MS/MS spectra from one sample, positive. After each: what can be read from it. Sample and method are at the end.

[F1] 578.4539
{"moz": [95.0861, 109.1011, 137.1315, 177.1629, 189.1626, 191.1786, 203.1776, 205.1925, 217.1936, 229.1932, 230.1990, 231.2083, 409.3820, 410.3850, 411.3885], "rel_int": [4, 5, 6, 5, 8, 8, 11, 11, 7, 22, 4, 4, 100, 31, 5], "annotation": ["C7H11+", "C8H13+", "C10H17+", "C13H21+", "C14H21+", "C14H23+", "C15H23+", "C15H25+", "C16H25+", "C17H25+", "", "C17H27+", "C30H49+", "", ""]}
Assignment: C38H60NO3+; most likely C38H56O3 as [M+NH4]+. No structure assigned. (p = 0.78). Retention time: 16.9 min.

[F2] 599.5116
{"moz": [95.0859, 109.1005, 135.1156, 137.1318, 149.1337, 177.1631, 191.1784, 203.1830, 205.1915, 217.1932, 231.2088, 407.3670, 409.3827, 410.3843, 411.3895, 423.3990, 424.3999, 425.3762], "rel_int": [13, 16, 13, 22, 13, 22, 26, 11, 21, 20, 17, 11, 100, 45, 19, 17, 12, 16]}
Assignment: Small ions: 149.1337 C11H17+, 95.0859 C7H11+. No confident formula. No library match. Retention time: 16.7 min.

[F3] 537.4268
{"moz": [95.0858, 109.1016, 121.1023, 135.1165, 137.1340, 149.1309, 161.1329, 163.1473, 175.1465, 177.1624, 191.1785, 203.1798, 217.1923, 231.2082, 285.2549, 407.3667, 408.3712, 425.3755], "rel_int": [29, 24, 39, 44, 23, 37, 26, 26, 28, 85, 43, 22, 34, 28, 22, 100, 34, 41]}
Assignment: Formula candidates: C36H57O3+, score 0.53; C31H57N2O5+, score 0.45. Under C36H57O3+: fragment formulas: 425.3755 C30H49O+, 407.3667 C30H47+, 285.2549 C21H33+, 231.2082 C17H27+, 217.1923 C16H25+, 203.1798 C15H23+, 191.1785 C14H23+, 177.1624 C13H21+, 175.1465 C13H19+, 163.1473 C12H19+, 161.1329 C12H17+, 149.1309 C11H17+, 137.1340 C10H17+, 135.1165 C10H15+, 121.1023 C9H13+, 109.1016 C8H13+, 95.0858 C7H11+. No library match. Retention time: 16.9 min.

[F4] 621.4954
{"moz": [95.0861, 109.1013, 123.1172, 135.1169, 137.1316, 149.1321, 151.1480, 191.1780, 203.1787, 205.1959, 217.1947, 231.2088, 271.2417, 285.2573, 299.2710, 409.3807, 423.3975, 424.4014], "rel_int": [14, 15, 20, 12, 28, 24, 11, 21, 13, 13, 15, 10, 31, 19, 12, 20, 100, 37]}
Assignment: Small ions: 123.1172 C9H15+, 95.0861 C7H11+. No confident formula. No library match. Retention time: 16.9 min.

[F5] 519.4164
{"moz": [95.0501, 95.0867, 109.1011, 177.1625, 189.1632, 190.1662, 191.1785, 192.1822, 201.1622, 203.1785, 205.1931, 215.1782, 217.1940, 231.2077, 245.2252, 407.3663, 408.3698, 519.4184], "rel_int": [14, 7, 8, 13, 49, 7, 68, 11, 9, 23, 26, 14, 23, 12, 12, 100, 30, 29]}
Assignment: Small ions: 95.0867 C7H11+. Formula candidates: C31H55N2O4+, score 0.35; C36H55O2+, score 0.30. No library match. Retention time: 16.4 min.

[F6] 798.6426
{"moz": [618.5800, 619.5861, 636.5929, 637.5950, 638.5977], "rel_int": [12, 6, 100, 38, 9], "annotation": ["C40H76NO3+", "", "C40H78NO4+", "", ""]}
Assignment: A weak lead: HexCer 40:2;O3, C46H87NO9, [M+H]+. (p = 0.57). Retention time: 16.8 min.

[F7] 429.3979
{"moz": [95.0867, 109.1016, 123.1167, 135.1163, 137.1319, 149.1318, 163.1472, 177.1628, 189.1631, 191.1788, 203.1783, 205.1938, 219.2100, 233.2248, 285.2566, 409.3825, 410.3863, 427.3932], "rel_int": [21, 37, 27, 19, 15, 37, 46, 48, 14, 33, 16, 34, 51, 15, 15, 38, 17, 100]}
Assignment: Small ions: 109.1016 C8H13+, 95.0867 C7H11+. No confident formula. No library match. Retention time: 16.6 min.

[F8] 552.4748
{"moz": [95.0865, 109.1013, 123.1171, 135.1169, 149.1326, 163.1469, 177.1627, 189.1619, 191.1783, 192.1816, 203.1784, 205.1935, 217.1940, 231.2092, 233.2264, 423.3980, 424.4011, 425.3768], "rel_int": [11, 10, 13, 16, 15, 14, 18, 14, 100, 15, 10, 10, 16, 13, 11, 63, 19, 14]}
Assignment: Formula candidates: C37H62NO2+, score 0.79. Under C37H62NO2+: fragments: 425.3768 C30H49O+, 423.3980 C31H51+, 233.2264 C17H29+, 231.2092 C17H27+, 217.1940 C16H25+, 205.1935 C15H25+, 203.1784 C15H23+, 191.1783 C14H23+, 189.1619 C14H21+, 177.1627 C13H21+, 163.1469 C12H19+, 149.1326 C11H17+, 135.1169 C10H15+, 123.1171 C9H15+, 109.1013 C8H13+, 95.0865 C7H11+. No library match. Retention time: 16.5 min.

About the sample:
Source given for the study: eudicotyledons
Instrument: Maxis II q-TOF
Preparation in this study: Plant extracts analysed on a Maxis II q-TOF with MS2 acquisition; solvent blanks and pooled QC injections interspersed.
Material: main branch
Title: Various plant parts
Repository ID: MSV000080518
